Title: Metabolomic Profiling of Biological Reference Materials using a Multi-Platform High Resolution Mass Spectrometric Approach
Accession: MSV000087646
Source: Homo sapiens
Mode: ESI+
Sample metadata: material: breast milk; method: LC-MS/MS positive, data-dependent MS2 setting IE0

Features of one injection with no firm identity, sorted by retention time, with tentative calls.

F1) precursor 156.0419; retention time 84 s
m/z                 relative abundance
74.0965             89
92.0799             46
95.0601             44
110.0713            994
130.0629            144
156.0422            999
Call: No confident formula. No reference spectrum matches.

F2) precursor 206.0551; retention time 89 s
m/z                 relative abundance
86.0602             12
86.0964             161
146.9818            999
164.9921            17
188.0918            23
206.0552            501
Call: Likely Phosphocholine, C[N+](C)(C)CCOP(=O)([O-])O (C5H14NO4P, [M+Na]+). Class: Organic phosphoric acids and derivatives. Confidence 0.89.
Fragment ions: 86.0964 C5H12N+; 146.9818 C2H5NaO4P+; 206.0552 C5H14NNaO4P+ precursor
Candidates for C5H14NO4P [M+Na]+, with the chance of each: Phosphocholine, C[N+](C)(C)CCOP(=O)([O-])O, p=0.89; something else, p=0.11

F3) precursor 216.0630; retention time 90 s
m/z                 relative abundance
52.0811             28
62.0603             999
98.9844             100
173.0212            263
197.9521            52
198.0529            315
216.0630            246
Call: Likely glycerol-3-phosphoethanolamine, NCCOP(=O)(O)OCC(O)CO (C5H14NO6P, [M+H]+). Class: Glycerophospholipids. Confidence 0.87.
Fragment ions: 62.0603 C2H8NO+; 98.9844 H4O4P+; 173.0212 C3H10O6P+; 198.0529 C5H13NO5P+; 216.0630 C5H15NO6P+ precursor
Candidates for C5H14NO6P [M+H]+, with the chance of each: glycerol-3-phosphoethanolamine, NCCOP(=O)(O)OCC(O)CO, p=0.87; something else, p=0.13

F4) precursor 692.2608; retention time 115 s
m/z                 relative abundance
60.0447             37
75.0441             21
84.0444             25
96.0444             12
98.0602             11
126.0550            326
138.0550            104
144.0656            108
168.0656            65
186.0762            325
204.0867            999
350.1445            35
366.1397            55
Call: [M+H]+ of C26H45NO20; a weak lead is alpha-Galp-(1->4)-[alpha-Fucp-(1->2)]-Galp-(1->4)-GlcpNAc, CC(=O)NC1C(O)OC(CO)C(OC2OC(CO)C(OC3OC(CO)C(O)C(O)C3O)C(O)C2OC2OC(C)C(O)C(O)C2O)C1O or something close to it. Class: Organooxygen compounds. Confidence 0.52.
Fragment ions: 126.0550 C6H8NO2+; 138.0550 C7H8NO2+; 144.0656 C6H10NO3+; 168.0656 C8H10NO3+; 186.0762 C8H12NO4+; 204.0867 C8H14NO5+; 366.1397 C14H24NO10+

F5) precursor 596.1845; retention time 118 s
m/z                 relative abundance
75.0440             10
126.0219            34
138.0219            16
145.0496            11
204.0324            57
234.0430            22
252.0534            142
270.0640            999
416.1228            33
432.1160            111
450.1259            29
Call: Ranked ion formulas (unconfirmed): C22H35N3O14P+, score 0.09. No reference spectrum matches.

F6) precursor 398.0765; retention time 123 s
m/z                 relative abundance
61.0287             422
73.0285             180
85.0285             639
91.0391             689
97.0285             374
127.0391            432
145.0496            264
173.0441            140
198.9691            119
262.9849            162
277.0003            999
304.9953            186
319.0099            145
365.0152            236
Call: By mass alone: 145.0496 C6H9O4+, 127.0391 C6H7O3+, 97.0285 C5H5O2+, 91.0391 C3H7O3+, 85.0285 C4H5O2+, 73.0285 C3H5O2+, 61.0287 C2H5O2+. No confident formula. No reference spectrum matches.

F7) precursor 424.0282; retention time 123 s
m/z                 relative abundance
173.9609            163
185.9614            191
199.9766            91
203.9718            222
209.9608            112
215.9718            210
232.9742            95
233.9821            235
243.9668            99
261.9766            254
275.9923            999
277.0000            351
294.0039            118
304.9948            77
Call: Precursor loses C6H10O5 to 261.9766. Ranked ion formulas (unconfirmed): C10H17N3NaO10P2+, score 0.83. The first would be C10H17N3O10P2 as [M+Na]+. Under C10H17N3NaO10P2+: peaks explained: 304.9948 C8H12NaO7P2+, 294.0039 C7H10N3O6P2+, 277.0000 C7H12NaO6P2+, 233.9821 C5H6N3O4P2+, 215.9718 C5H4N3O3P2+, 203.9718 C4H4N3O3P2+. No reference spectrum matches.

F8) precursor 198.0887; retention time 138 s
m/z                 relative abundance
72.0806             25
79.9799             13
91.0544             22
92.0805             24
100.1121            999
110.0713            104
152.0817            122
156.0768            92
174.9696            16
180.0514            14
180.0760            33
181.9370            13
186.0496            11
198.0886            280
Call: Ion formula probably C6H17NO4P+. Confidence 0.66.
Fragment ions: 100.1121 C6H14N+; 198.0886 C6H17NO4P+ precursor

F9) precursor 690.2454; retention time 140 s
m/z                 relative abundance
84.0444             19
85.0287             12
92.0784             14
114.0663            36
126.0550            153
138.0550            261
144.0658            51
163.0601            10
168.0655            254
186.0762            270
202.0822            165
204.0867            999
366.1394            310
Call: Ion formula probably C26H44NO20+. Class: Organooxygen compounds. Confidence 0.82.
Fragment ions: 126.0550 C6H8NO2+; 138.0550 C7H8NO2+; 144.0658 C6H10NO3+; 168.0655 C8H10NO3+; 186.0762 C8H12NO4+; 204.0867 C8H14NO5+; 366.1394 C14H24NO10+

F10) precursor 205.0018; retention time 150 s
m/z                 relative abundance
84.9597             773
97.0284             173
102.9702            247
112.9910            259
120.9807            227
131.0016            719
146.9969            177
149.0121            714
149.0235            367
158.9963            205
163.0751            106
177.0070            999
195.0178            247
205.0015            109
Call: Precursor loses CO to 177.0070, CH2O2 to 158.9963, C2H2O3 to 131.0016. By mass alone: 97.0284 C5H5O2+. No confident formula. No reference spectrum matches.

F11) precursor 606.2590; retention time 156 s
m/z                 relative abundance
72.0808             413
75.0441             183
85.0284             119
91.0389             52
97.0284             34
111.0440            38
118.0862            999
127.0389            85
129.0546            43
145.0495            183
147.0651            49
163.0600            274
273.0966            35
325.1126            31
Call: Ion formula probably C23H44NO17+. Confidence 0.50.
Fragment ions: 72.0808 C4H10N+; 75.0441 C3H7O2+; 85.0284 C4H5O2+; 91.0389 C3H7O3+; 118.0862 C5H12NO2+; 127.0389 C6H7O3+; 129.0546 C6H9O3+; 145.0495 C6H9O4+; 147.0651 C6H11O4+; 163.0600 C6H11O5+

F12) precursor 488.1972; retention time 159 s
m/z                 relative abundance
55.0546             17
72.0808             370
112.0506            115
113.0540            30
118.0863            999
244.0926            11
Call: By mass alone: 118.0863 C5H12NO2+, 112.0506 C4H6N3O+, 72.0808 C4H10N+. No confident formula. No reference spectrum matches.

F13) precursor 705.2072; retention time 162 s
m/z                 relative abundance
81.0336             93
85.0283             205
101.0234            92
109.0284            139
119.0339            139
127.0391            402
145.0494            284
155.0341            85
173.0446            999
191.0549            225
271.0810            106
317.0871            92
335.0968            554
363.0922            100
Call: Ion formula probably C26H41O22+. Confidence 0.56.
Fragment ions: 81.0336 C5H5O+; 85.0283 C4H5O2+; 101.0234 C4H5O3+; 109.0284 C6H5O2+; 119.0339 C4H7O4+; 127.0391 C6H7O3+; 145.0494 C6H9O4+; 155.0341 C7H7O4+; 173.0446 C7H9O5+; 191.0549 C7H11O6+; 271.0810 C12H15O7+; 317.0871 C13H17O9+; 335.0968 C13H19O10+; 363.0922 C14H19O11+

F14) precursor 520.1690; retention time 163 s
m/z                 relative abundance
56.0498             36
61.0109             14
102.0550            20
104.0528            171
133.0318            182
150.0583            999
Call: Ranked ion formulas (unconfirmed): C18H34NO14S+, score 0.28. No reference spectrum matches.

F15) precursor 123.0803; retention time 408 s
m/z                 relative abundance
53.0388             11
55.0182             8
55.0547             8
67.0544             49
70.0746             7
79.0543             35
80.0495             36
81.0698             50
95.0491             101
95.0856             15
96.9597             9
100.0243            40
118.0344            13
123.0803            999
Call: Likely formula C8H10O ([M+H]+, ion C8H11O+). Confidence 0.89.
Fragment ions: 53.0388 C4H5+; 55.0182 C3H3O+; 55.0547 C4H7+; 67.0544 C5H7+; 79.0543 C6H7+; 81.0698 C6H9+; 95.0491 C6H7O+; 95.0856 C7H11+; 123.0803 C8H11O+ precursor
Candidates for C8H10O [M+H]+, with the chance of each: 4-Ethylphenol, CCc1ccc(O)cc1, p=0.33; 2-Ethylphenol, CCc1ccccc1O, p=0.05; 3-Ethylphenol, CCc1cccc(O)c1, p=0.05; something else, p=0.57

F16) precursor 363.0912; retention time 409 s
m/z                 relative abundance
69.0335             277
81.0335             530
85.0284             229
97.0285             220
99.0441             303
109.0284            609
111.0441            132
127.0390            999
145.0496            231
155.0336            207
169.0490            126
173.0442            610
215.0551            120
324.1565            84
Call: Ranked ion formulas (unconfirmed): C14H19O11+, score 0.80. Under C14H19O11+: fragments: 215.0551 C9H11O6+, 173.0442 C7H9O5+, 169.0490 C8H9O4+, 155.0336 C7H7O4+, 145.0496 C6H9O4+, 127.0390 C6H7O3+, 111.0441 C6H7O2+, 109.0284 C6H5O2+, 99.0441 C5H7O2+, 97.0285 C5H5O2+, 85.0284 C4H5O2+, 81.0335 C5H5O+, 69.0335 C4H5O+. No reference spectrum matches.

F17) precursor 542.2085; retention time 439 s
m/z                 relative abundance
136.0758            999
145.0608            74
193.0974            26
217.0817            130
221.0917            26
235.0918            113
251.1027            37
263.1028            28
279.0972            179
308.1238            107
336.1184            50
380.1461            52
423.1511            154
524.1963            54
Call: Ranked ion formulas (unconfirmed): C22H32N5O11+, score 0.51. The first would be C22H31N5O11 as [M+H]+. Under C22H32N5O11+: fragment formulas: 423.1511 C18H23N4O8+, 380.1461 C17H22N3O7+, 336.1184 C15H18N3O6+, 308.1238 C14H18N3O5+, 279.0972 C13H15N2O5+, 235.0918 C8H15N2O6+, 217.0817 C8H13N2O5+, 145.0608 C5H9N2O3+, 136.0758 C8H10NO+. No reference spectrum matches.

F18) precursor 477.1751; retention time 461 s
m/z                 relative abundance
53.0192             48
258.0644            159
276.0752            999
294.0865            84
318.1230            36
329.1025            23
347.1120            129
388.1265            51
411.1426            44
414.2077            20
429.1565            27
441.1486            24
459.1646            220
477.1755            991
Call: Precursor loses H2O to 459.1646. Ranked ion formulas (unconfirmed): C23H24F3N4O4+, score 0.12. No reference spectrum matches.

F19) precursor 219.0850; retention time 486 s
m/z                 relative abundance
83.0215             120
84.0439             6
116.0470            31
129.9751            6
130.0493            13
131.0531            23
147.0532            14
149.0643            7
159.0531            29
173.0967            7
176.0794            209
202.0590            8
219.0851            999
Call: Likely formula C8H12N4O2 ([M+Na]+, ion C8H12N4NaO2+). Confidence 0.84.
Fragment ions: 116.0470 C6H7NNa+; 147.0532 C6H8N2NaO+; 159.0531 C7H8N2NaO+; 176.0794 C7H11N3NaO+; 202.0590 C8H9N3NaO2+; 219.0851 C8H12N4NaO2+ precursor

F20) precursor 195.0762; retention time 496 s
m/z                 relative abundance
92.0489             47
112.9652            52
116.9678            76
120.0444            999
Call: [M+H]+ of C9H10N2O3; best candidate, uncertain: 4-Aminohippuric acid, Nc1ccc(C(=O)NCC(=O)O)cc1. Class: Benzene and substituted derivatives. Confidence 0.58.
Fragment ions: 92.0489 C6H6N+; 120.0444 C7H6NO+
Candidates for C9H10N2O3 [M+H]+, with the chance of each: 4-Aminohippuric acid, Nc1ccc(C(=O)NCC(=O)O)cc1, p=0.58; 2-Aminohippuric acid, Nc1ccccc1C(=O)NCC(=O)O, p=0.05; 4-pyridylacetylglycine, O=C(O)CNC(=O)Cc1ccncc1, p=0.04; something else, p=0.33

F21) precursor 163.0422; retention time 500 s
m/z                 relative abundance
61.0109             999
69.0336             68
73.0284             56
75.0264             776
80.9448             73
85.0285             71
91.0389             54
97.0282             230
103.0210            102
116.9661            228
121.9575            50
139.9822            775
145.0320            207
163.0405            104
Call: [M+H]+ of C6H10O3S; best candidate, uncertain: 5-methylsulfanyl-3-oxopentanoic acid, CSCCC(=O)CC(=O)O. Confidence 0.53.
Fragment ions: 61.0109 C2H5S+; 69.0336 C4H5O+; 73.0284 C3H5O2+; 75.0264 C3H7S+; 85.0285 C4H5O2+; 91.0389 C3H7O3+; 97.0282 C5H5O2+; 103.0210 C4H7OS+; 145.0320 C6H9O2S+; 163.0405 C6H11O3S+ precursor
Candidates for C6H10O3S [M+H]+, with the chance of each: 5-methylsulfanyl-3-oxopentanoic acid, CSCCC(=O)CC(=O)O, p=0.53; something else, p=0.47

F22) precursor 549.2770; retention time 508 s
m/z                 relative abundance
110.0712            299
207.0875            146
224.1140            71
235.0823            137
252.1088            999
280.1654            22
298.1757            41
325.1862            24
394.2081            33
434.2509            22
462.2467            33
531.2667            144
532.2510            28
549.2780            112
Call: Ion formula probably C24H37N8O7+. Class: Polypeptides. Confidence 0.56.
Fragment ions: 110.0712 C5H8N3+; 207.0875 C9H11N4O2+; 224.1140 C9H14N5O2+; 235.0823 C10H11N4O3+; 252.1088 C10H14N5O3+; 298.1757 C14H24N3O4+; 531.2667 C24H35N8O6+; 549.2780 C24H37N8O7+ precursor

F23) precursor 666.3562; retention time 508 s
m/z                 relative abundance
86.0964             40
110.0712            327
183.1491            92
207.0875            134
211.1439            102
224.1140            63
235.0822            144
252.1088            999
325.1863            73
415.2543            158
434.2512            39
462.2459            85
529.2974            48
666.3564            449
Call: Likely formula C29H47N9O9 ([M+H]+, ion C29H48N9O9+). Class: Polypeptides. Confidence 0.87.
Fragment ions: 86.0964 C5H12N+; 110.0712 C5H8N3+; 183.1491 C10H19N2O+; 207.0875 C9H11N4O2+; 211.1439 C11H19N2O2+; 224.1140 C9H14N5O2+; 235.0822 C10H11N4O3+; 252.1088 C10H14N5O3+; 415.2543 C19H35N4O6+; 529.2974 C23H41N6O8+; 666.3564 C29H48N9O9+ precursor
Candidates for C29H47N9O9 [M+H]+, with the chance of each: CCC(C)C(NC(=O)C1CCCN1C(=O)C(CC(N)=O)NC(=O)C(N)Cc1cnc[nH]1)C(=O)NC(CO)C(=O)NC(C(=O)O)C(C)C (in silico), p=0.08; CC(C)CC(NC(=O)C1CCCN1C(=O)C(CC(N)=O)NC(=O)C(N)Cc1cnc[nH]1)C(=O)NC(CO)C(=O)NC(C(=O)O)C(C)C (in silico), p=0.05; something else, p=0.87

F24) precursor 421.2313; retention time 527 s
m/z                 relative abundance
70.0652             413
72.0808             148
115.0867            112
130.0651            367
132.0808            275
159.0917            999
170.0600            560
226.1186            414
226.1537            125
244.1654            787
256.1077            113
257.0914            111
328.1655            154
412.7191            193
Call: By mass alone: 159.0917 C10H11N2+, 132.0808 C9H10N+, 130.0651 C9H8N+, 115.0867 C5H11N2O+, 72.0808 C4H10N+, 70.0652 C4H8N+. Often a marker: 159.0917 (tryptophan immonium), 130.0651 (indole methylene), 70.0652 (proline immonium); isomers are possible. No confident formula. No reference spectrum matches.

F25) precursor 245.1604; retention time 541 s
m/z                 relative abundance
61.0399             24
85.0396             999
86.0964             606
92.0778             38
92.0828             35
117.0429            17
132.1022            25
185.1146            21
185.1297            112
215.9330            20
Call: Ranked ion formulas (unconfirmed): C10H21N4O3+, score 0.52. The first would be C10H20N4O3 as [M+H]+. Under C10H21N4O3+: fragments: 86.0964 C5H12N+, 85.0396 C3H5N2O+. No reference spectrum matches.

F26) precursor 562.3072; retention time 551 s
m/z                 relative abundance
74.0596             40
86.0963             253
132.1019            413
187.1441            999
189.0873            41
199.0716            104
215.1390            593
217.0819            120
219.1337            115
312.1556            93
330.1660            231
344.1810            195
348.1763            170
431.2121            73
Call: By mass alone: 132.1019 C6H14NO2+, 86.0963 C5H12N+. Often a marker: 86.0963 (leucine or isoleucine immonium); isomers are possible. No confident formula. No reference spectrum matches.

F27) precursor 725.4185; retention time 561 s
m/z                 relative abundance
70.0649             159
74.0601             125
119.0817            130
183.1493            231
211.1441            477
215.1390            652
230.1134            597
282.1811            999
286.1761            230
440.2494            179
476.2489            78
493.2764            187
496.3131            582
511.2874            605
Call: Likely formula C33H56N8O10 ([M+H]+, ion C33H57N8O10+). Confidence 0.76.
Fragment ions: 70.0649 C4H8N+; 74.0601 C3H8NO+; 119.0817 C4H11N2O2+; 183.1493 C10H19N2O+; 211.1441 C11H19N2O2+; 215.1390 C10H19N2O3+; 230.1134 C9H16N3O4+; 282.1811 C14H24N3O3+; 286.1761 C13H24N3O4+; 511.2874 C23H39N6O7+

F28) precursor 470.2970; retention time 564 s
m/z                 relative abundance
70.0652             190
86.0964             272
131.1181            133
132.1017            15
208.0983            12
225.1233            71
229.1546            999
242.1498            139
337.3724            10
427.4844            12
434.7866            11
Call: [M+H]+ of C22H39N5O6; a weak lead is CCC(C)C(NC(=O)C1CCCN1C(=O)C(CCC(N)=O)NC(=O)C(N)CC(C)C)C(=O)O or something close to it. Confidence 0.52.
Fragment ions: 70.0652 C4H8N+; 86.0964 C5H12N+; 131.1181 C6H15N2O+; 225.1233 C11H17N2O3+; 229.1546 C11H21N2O3+; 242.1498 C11H20N3O3+

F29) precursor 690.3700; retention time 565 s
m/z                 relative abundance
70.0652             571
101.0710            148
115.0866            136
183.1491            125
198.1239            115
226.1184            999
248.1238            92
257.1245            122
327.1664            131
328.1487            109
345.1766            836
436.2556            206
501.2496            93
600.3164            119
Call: By mass alone: 115.0866 C5H11N2O+, 101.0710 C4H9N2O+, 70.0652 C4H8N+. Often a marker: 70.0652 (proline immonium); isomers are possible. Ranked ion formulas (unconfirmed): C34H52N5O10+, score 0.09. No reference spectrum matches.
